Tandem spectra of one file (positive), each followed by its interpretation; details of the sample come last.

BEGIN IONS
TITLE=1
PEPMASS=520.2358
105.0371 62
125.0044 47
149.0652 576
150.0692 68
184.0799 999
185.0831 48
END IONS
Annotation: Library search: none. Tentative formulas, best first: C27H38NO7S+ (score 0.12, explains 80%). Observed at 373 s.

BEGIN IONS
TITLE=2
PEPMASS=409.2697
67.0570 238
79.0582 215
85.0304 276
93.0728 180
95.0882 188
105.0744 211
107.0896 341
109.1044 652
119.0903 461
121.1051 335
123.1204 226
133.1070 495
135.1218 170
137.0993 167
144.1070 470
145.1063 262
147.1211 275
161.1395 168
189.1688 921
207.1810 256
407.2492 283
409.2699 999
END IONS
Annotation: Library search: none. Formula: undetermined. Low-mass fragments fit 161.1395 C6H17N4O+, 85.0304 C4H5O2+. Observed at 333 s.

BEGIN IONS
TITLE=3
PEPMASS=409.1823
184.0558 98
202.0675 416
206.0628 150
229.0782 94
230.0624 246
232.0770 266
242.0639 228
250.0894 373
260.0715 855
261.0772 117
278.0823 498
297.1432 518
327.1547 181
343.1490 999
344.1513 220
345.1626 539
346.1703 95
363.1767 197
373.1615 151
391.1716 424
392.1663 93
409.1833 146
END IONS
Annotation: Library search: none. Formula: undetermined. Mass differences fit H2O to 391.1716, 2 H2O to 373.1615, CH2O2 to 363.1767. Observed at 200 s.

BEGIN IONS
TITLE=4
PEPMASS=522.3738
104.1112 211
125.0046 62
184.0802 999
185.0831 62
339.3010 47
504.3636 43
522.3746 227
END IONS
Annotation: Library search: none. Tentative formulas, best first: C29H52N3O3S+ (score 0.20, explains 76%). Observed at 400 s.

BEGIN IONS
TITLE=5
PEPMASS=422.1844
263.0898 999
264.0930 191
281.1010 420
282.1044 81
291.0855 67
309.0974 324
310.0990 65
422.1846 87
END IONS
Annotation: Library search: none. Formula: undetermined. Observed at 324 s.

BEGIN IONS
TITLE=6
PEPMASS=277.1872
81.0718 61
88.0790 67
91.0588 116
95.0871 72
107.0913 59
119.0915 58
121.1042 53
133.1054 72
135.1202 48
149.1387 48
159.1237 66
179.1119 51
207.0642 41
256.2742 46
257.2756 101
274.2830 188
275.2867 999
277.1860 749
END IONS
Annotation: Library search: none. Formula: undetermined. Low-mass fragments fit 95.0871 C7H11+. Observed at 319 s.

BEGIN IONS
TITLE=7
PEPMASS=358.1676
84.0455 62 C4H6NO+
86.0975 100 C5H12N+
87.0463 55
102.0570 92 C4H8NO2+
105.0357 650
116.0737 65
128.1079 50 C7H14NO+
132.1047 62
139.0536 651 C11H7+
157.0649 66 C11H9O+
163.0787 891
164.0817 81
166.1255 108
167.0495 373 C12H7O+ loss of C8H17NO4
181.0648 167 C13H9O+ loss of C7H15NO4
182.0641 41
184.1365 179
185.0864 56
191.0799 63
209.0607 999 C14H9O2+ loss of C6H15NO3
210.0618 92
227.0702 295 C14H11O3+ loss of C6H13NO2
END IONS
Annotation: Best ion formula, uncertain: C20H24NO5+. Confidence 0.52. Observed at 152 s.

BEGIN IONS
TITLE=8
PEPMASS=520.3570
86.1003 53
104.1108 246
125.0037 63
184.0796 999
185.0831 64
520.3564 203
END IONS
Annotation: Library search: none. Tentative formulas, best first: C29H50N3O3S+ (score 0.28, explains 71%). Observed at 380 s.

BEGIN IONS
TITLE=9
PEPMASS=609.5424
97.1008 353 C7H13+
109.1020 345 C8H13+
111.1177 434 C8H15+
123.1166 258 C9H15+
135.1166 441 C10H15+
137.0937 301
147.1166 231 C11H15+
149.1316 321 C11H17+
157.1245 242 C9H17O2+
161.1337 375 C12H17+
163.1483 252 C12H19+
167.1438 288 C11H19O+
189.0042 376
189.1644 265 C14H21+
203.0210 334
245.2259 801 C18H29+
247.2419 852 C18H31+
263.2375 999 C18H31O+
265.2538 733 C18H33O+
311.2927 555 C20H39O2+
339.1835 617
340.1777 236
END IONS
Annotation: Best ion formula, uncertain: C38H73O5+. Observed at 671 s.

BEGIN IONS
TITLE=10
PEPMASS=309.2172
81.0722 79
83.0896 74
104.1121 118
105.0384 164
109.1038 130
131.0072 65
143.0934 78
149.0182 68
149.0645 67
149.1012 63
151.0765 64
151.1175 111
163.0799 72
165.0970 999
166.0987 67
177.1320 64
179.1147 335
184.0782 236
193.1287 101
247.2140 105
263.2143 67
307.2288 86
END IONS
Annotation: Best ion formula, uncertain: C17H29N2O3+. Much of the strong signal is not assigned to this ion. Observed at 389 s.

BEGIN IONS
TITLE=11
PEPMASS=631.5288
255.2263 26
319.1902 32
321.1957 31
321.2420 226
322.2450 85
323.2555 83
333.2755 22 C20H38NaO2+
347.2500 18
628.5130 18
629.4393 33
629.5059 38
629.9435 31
631.5278 999 precursor
END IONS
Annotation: Best ion formula, uncertain: C38H72NaO5+. Observed at 670 s.

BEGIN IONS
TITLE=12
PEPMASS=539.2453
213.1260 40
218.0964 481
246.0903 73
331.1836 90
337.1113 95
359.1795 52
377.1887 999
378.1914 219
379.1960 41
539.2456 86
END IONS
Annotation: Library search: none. Tentative formulas, best first: C22H39N2O13+ (score 0.13, explains 95%). Mass differences fit C6H10O5 to 377.1887. Observed at 148 s.

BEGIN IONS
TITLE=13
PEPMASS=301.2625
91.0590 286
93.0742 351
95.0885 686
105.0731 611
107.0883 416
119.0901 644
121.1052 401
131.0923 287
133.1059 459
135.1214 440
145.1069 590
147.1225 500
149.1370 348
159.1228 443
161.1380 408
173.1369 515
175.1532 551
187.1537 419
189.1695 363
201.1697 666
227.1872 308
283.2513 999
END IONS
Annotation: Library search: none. Formula: undetermined. Mass differences fit H2O to 283.2513. Observed at 315 s.

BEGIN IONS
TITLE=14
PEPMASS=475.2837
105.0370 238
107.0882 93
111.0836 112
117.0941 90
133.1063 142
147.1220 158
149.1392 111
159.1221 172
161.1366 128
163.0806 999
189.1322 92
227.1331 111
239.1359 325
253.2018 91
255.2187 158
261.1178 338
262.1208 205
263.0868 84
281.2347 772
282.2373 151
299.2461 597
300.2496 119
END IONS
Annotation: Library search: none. Formula: undetermined. Low-mass fragments fit 149.1392 C5H17N4O+. Observed at 280 s.

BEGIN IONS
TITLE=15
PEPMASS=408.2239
86.0998 41
120.0834 57 C5H14NS+
128.1103 356
152.0750 999 C5H14NO2S+
153.0770 104
166.0902 93 C6H16NO2S+
215.1453 53
237.1656 261
257.0505 72
265.1635 318 C16H25OS+ loss of C6H9NO3
END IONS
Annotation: Best ion formula, uncertain: C22H34NO4S+. A better scan would help confirm this. Confidence 0.68. Observed at 217 s.

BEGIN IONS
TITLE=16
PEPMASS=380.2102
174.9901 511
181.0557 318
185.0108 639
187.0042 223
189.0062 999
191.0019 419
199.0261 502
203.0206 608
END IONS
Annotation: Reads as metal adduct ion. Confidence 0.57. Observed at 639 s.

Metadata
Source: Homo sapiens
MS platform: maXis
Study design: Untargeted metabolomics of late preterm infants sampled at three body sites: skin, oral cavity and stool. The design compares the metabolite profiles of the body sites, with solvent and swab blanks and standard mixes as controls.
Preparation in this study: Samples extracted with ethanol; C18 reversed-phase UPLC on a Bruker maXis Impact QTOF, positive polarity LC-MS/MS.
Clinical group: healthy late preterm infant
Material: feces
Method: C18 RP-UPLC maXis Impact positive mode
Keywords: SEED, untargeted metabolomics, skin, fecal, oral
